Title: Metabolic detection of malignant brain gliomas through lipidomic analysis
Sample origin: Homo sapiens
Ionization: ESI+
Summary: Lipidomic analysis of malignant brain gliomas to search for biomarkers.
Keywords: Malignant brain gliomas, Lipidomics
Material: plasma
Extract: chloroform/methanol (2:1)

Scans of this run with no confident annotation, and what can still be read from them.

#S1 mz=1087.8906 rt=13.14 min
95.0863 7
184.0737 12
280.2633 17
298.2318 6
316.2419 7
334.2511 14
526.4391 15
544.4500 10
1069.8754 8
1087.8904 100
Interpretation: The ion at 544.4500 would be the monomer if this is a proton-bound dimer. Small ions: 95.0863 C7H11+.

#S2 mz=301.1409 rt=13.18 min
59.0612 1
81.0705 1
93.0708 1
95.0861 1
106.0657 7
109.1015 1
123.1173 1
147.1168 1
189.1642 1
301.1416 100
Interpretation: Tentative composition C16H22NaO4+.

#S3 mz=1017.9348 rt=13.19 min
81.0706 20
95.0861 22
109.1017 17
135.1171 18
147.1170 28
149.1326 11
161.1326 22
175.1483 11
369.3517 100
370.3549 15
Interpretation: Small ions: 161.1326 C12H17+, 149.1326 C11H17+, 147.1170 C11H15+, 135.1171 C10H15+, 109.1017 C8H13+, 95.0861 C7H11+, 81.0706 C6H9+.

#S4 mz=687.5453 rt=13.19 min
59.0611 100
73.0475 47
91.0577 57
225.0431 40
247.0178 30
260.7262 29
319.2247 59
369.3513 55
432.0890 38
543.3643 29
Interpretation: The ion is C45H76KO2+. Another ion of the same compound would help confirm this.

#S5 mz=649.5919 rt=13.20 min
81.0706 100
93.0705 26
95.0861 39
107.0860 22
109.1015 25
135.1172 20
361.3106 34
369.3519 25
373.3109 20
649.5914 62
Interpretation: A weak lead: CE 18:2, C45H76O2, [M+H]+.
Annotated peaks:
- 649.5914 precursor
- 373.3109 C25H41O2+
- 369.3519 C27H45+
- 361.3106 C24H41O2+
- 135.1172 C10H15+
- 109.1015 C8H13+
- 107.0860 C8H11+
- 95.0861 C7H11+
- 93.0705 C7H9+
- 81.0706 C6H9+

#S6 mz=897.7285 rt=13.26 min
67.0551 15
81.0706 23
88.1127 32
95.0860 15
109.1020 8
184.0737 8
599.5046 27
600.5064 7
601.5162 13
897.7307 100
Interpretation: The ion is C55H102KO6+. Another ion of the same compound would help confirm this.
Annotated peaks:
- 897.7307 precursor
- 599.5046 C39H67O4+
- 109.1020 C8H13+
- 95.0860 C7H11+
- 81.0706 C6H9+
- 67.0551 C5H7+

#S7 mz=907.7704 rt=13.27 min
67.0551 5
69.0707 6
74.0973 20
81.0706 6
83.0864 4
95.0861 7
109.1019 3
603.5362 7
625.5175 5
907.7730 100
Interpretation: The ion is C57H104NaO6+. Class: Glycerolipids.
Annotated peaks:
- 907.7730 precursor
- 625.5175 C39H70NaO4+
- 109.1019 C8H13+
- 95.0861 C7H11+
- 83.0864 C6H11+
- 81.0706 C6H9+
- 69.0707 C5H9+
- 67.0551 C5H7+

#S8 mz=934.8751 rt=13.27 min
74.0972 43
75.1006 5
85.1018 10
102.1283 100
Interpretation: Small ions: 102.1283 C6H16N+, 85.1018 C6H13+, 74.0972 C4H12N+.

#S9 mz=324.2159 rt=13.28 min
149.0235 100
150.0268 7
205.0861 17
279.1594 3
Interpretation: Tentatively 2-O-(3-methylbutyl) 1-O-pentyl benzene-1,2-dicarboxylate, CCCCCOC(=O)c1ccccc1C(=O)OCCC(C)C or a related isomer (C18H26O4, [M+NH4]+).
Annotated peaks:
- 149.0235 C8H5O3+

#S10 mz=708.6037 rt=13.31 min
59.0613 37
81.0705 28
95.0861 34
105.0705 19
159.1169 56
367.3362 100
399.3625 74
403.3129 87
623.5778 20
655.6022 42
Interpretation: Tentative composition C44H83ClNO3+.
Annotated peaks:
- 367.3362 C27H43+
- 159.1169 C12H15+
- 105.0705 C8H9+
- 95.0861 C7H11+
- 81.0705 C6H9+

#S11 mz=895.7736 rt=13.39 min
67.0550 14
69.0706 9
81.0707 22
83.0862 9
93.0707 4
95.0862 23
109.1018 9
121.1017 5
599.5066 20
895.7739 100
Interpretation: Tentative composition C56H104NaO6+.
Annotated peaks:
- 895.7739 precursor
- 121.1017 C9H13+
- 109.1018 C8H13+
- 95.0862 C7H11+
- 93.0707 C7H9+
- 83.0862 C6H11+
- 81.0707 C6H9+
- 69.0706 C5H9+
- 67.0550 C5H7+

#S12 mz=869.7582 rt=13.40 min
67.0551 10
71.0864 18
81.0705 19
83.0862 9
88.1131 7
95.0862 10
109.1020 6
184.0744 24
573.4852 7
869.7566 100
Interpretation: Small ions: 109.1020 C8H13+, 95.0862 C7H11+, 88.1131 C5H14N+, 83.0862 C6H11+, 81.0705 C6H9+, 71.0864 C5H11+, 67.0551 C5H7+.

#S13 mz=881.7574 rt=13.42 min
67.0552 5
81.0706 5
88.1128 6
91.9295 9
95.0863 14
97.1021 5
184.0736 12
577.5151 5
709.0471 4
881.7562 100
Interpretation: Small ions: 97.1021 C7H13+, 95.0863 C7H11+, 88.1128 C5H14N+, 81.0706 C6H9+, 67.0552 C5H7+.

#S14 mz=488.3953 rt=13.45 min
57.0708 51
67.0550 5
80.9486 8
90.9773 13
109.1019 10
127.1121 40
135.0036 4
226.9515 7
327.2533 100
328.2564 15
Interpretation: Tentative composition C27H54NO6+.
Annotated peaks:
- 327.2533 C19H35O4+
- 127.1121 C8H15O+
- 109.1019 C8H13+
- 67.0550 C5H7+
- 57.0708 C4H9+

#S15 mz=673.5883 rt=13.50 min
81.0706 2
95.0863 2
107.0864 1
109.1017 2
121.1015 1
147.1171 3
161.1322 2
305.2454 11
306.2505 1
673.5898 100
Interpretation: C45H78NaO2+; most likely C45H78O2 as [M+Na]+. No structure assigned. Class: Steroids and steroid derivatives.
Annotated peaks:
- 673.5898 precursor
- 305.2454 C18H34NaO2+
- 161.1322 C12H17+
- 147.1171 C11H15+
- 121.1015 C9H13+
- 109.1017 C8H13+
- 107.0864 C8H11+
- 95.0863 C7H11+
- 81.0706 C6H9+

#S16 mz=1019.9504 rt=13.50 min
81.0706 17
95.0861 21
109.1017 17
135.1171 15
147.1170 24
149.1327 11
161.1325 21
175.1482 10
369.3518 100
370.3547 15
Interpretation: Small ions: 161.1325 C12H17+, 149.1327 C11H17+, 147.1170 C11H15+, 135.1171 C10H15+, 109.1017 C8H13+, 95.0861 C7H11+, 81.0706 C6H9+.

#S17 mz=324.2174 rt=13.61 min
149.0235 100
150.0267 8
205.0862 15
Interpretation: Tentatively 2-O-(3-methylbutyl) 1-O-pentyl benzene-1,2-dicarboxylate, CCCCCOC(=O)c1ccccc1C(=O)OCCC(C)C or a related isomer (C18H26O4, [M+NH4]+).
Annotated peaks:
- 149.0235 C8H5O3+

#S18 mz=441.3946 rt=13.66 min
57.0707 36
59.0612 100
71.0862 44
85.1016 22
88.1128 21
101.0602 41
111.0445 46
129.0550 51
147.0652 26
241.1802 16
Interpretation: C27H53O4+; most likely C27H52O4 as [M+H]+. No structure assigned.
Annotated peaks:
- 241.1802 C14H25O3+
- 147.0652 C6H11O4+
- 129.0550 C6H9O3+
- 111.0445 C6H7O2+
- 101.0602 C5H9O2+
- 85.1016 C6H13+
- 71.0862 C5H11+
- 57.0707 C4H9+
Ranked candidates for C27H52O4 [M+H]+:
- CCCCCCCCCCCCCOC(=O)CCCCC(=O)OCCCCCCCC (in silico): 14%
- none of these: 86%

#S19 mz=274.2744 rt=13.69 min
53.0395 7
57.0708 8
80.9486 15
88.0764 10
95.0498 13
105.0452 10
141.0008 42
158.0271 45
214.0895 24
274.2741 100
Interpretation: The ion is C16H36NO2+. Much of the strong signal is not assigned to this ion.

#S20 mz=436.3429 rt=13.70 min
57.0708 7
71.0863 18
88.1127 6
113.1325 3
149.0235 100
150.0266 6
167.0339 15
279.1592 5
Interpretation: C26H46NO4+; most likely C26H42O4 as [M+NH4]+. No structure assigned. Class: Benzene and substituted derivatives.
Annotated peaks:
- 279.1592 C16H23O4+
- 167.0339 C8H7O4+
- 149.0235 C8H5O3+
- 71.0863 C5H11+
- 57.0708 C4H9+
Ranked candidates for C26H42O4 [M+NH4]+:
- Dinonyl phthalate, CCCCCCCCCOC(=O)c1ccccc1C(=O)OCCCCCCCCC: 11%
- Octyl decyl phthalate, CCCCCCCCCCOC(=O)c1ccccc1C(=O)OCCCCCCCC: 5%
- 1-O-heptyl 2-O-undecyl benzene-1,2-dicarboxylate, CCCCCCCCCCCOC(=O)c1ccccc1C(=O)OCCCCCCC: 4%
- bis(2-ethylheptyl) benzene-1,2-dicarboxylate, CCCCCC(CC)COC(=O)c1ccccc1C(=O)OCC(CC)CCCCC: 3%
- none of these: 77%

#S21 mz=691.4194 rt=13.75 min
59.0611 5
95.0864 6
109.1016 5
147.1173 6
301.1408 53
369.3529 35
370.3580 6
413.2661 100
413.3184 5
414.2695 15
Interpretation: Tentative composition C40H60NaO8+.
Annotated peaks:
- 413.2661 C24H38NaO4+
- 301.1408 C16H22NaO4+
- 147.1173 C11H15+
- 109.1016 C8H13+
- 95.0864 C7H11+

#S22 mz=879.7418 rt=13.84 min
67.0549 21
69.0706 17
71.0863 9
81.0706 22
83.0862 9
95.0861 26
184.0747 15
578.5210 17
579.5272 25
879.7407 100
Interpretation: Small ions: 95.0861 C7H11+, 83.0862 C6H11+, 81.0706 C6H9+, 71.0863 C5H11+, 69.0706 C5H9+, 67.0549 C5H7+.

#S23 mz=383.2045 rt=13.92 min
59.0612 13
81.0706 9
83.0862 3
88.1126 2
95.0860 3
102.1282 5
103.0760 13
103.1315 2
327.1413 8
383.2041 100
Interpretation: Tentative composition C18H32NaO7+.
Annotated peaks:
- 383.2041 precursor
- 327.1413 C14H24NaO7+
- 103.0760 C5H11O2+
- 95.0860 C7H11+
- 83.0862 C6H11+
- 81.0706 C6H9+

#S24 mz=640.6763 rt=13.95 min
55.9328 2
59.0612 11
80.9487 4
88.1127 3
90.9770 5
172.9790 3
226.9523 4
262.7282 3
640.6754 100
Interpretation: Reads as inorganic or metal-containing ion.

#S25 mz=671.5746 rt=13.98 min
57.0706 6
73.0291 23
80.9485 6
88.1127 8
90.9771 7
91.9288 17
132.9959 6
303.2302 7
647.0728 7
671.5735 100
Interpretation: The ion is C45H76NaO2+. A better scan would help confirm this.

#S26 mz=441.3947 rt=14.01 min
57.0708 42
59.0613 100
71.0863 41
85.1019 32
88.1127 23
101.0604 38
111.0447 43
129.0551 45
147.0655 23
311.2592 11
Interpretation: C27H53O4+; most likely C27H52O4 as [M+H]+. No structure assigned.
Annotated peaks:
- 311.2592 C19H35O3+
- 147.0655 C6H11O4+
- 129.0551 C6H9O3+
- 111.0447 C6H7O2+
- 101.0604 C5H9O2+
- 85.1019 C6H13+
- 71.0863 C5H11+
- 57.0708 C4H9+
Ranked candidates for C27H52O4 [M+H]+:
- CCCCCCCCCCCCCOC(=O)CCCCC(=O)OCCCCCCCC (in silico): 14%
- none of these: 86%

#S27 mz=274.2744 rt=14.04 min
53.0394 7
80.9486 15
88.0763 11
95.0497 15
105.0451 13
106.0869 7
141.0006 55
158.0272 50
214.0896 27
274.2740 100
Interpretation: The ion is C16H36NO2+. Much of the strong signal is not assigned to this ion.

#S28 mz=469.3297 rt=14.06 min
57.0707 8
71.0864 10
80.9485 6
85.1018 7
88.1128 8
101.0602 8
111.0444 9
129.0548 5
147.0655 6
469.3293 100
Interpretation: Tentative composition C28H46NaO4+. Another ion of the same compound would help confirm this.
Annotated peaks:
- 469.3293 precursor
- 147.0655 C6H11O4+
- 129.0548 C6H9O3+
- 111.0444 C6H7O2+
- 101.0602 C5H9O2+
- 85.1018 C6H13+
- 71.0864 C5H11+
- 57.0707 C4H9+

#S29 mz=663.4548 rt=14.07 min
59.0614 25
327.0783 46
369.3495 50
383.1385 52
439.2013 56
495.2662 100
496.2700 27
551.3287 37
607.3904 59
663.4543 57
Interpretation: Likely Tris(2,4-di-tert-butylphenyl)phosphate, CC(C)(C)c1ccc(OP(=O)(Oc2ccc(C(C)(C)C)cc2C(C)(C)C)Oc2ccc(C(C)(C)C)cc2C(C)(C)C)c(C(C)(C)C)c1 or a close isomer (C42H63O4P, [M+H]+).
Annotated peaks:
- 663.4543 precursor
- 607.3904 C38H56O4P+
- 551.3287 C34H48O4P+
- 495.2662 C30H40O4P+
- 327.0783 C18H16O4P+
Ranked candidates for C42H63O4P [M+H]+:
- Tris(2,4-di-tert-butylphenyl)phosphate, CC(C)(C)c1ccc(OP(=O)(Oc2ccc(C(C)(C)C)cc2C(C)(C)C)Oc2ccc(C(C)(C)C)cc2C(C)(C)C)c(C(C)(C)C)c1: 29%
- tris(3,5-ditert-butylphenyl) phosphate, CC(C)(C)c1cc(OP(=O)(Oc2cc(C(C)(C)C)cc(C(C)(C)C)c2)Oc2cc(C(C)(C)C)cc(C(C)(C)C)c2)cc(C(C)(C)C)c1: 5%
- tris[2-(2,4,4-trimethylpentan-2-yl)phenyl] phosphate, CC(C)(C)CC(C)(C)c1ccccc1OP(=O)(Oc1ccccc1C(C)(C)CC(C)(C)C)Oc1ccccc1C(C)(C)CC(C)(C)C: 5%
- none of these: 61%

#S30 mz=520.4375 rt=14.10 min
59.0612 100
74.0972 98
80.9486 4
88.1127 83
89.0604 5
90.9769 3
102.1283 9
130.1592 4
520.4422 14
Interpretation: Small ions: 102.1283 C6H16N+, 88.1127 C5H14N+, 74.0972 C4H12N+, 59.0612 C2H7N2+.

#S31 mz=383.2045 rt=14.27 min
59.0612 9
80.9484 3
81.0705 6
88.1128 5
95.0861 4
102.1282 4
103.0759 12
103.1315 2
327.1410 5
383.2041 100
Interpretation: [M+Na]+ of C18H32O7, probably Tributyl citrate, CCCCOC(=O)CC(O)(CC(=O)OCCCC)C(=O)OCCCC.
Annotated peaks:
- 383.2041 precursor
- 327.1410 C14H24NaO7+
- 103.0759 C5H11O2+
- 95.0861 C7H11+
- 81.0705 C6H9+
Ranked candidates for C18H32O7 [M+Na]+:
- Tributyl citrate, CCCCOC(=O)CC(O)(CC(=O)OCCCC)C(=O)OCCCC: 70%
- none of these: 30%

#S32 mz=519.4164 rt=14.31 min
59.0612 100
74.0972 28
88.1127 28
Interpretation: Formula candidates: C31H55N2O4+ (80% of fragment height). The first would be C31H54N2O4 as [M+H]+. Assuming C31H55N2O4+: fragment formulas: 88.1127 C5H14N+, 74.0972 C4H12N+, 59.0612 C2H7N2+.

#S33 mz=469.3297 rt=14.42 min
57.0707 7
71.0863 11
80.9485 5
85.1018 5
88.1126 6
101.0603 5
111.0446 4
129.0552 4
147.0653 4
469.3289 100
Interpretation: Tentative composition C28H46NaO4+. Another ion of the same compound would help confirm this.
Annotated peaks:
- 469.3289 precursor
- 147.0653 C6H11O4+
- 129.0552 C6H9O3+
- 111.0446 C6H7O2+
- 101.0603 C5H9O2+
- 85.1018 C6H13+
- 71.0863 C5H11+
- 57.0707 C4H9+

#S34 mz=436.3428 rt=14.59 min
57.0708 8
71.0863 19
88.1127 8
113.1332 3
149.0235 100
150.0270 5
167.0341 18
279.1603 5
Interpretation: C26H46NO4+; most likely C26H42O4 as [M+NH4]+. No structure assigned.
Annotated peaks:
- 279.1603 C16H23O4+
- 167.0341 C8H7O4+
- 149.0235 C8H5O3+
- 71.0863 C5H11+
- 57.0708 C4H9+
Ranked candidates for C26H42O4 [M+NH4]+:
- Dinonyl phthalate, CCCCCCCCCOC(=O)c1ccccc1C(=O)OCCCCCCCCC: 11%
- Octyl decyl phthalate, CCCCCCCCCCOC(=O)c1ccccc1C(=O)OCCCCCCCC: 5%
- 1-O-heptyl 2-O-undecyl benzene-1,2-dicarboxylate, CCCCCCCCCCCOC(=O)c1ccccc1C(=O)OCCCCCCC: 4%
- bis(2-ethylheptyl) benzene-1,2-dicarboxylate, CCCCCC(CC)COC(=O)c1ccccc1C(=O)OCC(CC)CCCCC: 3%
- none of these: 77%
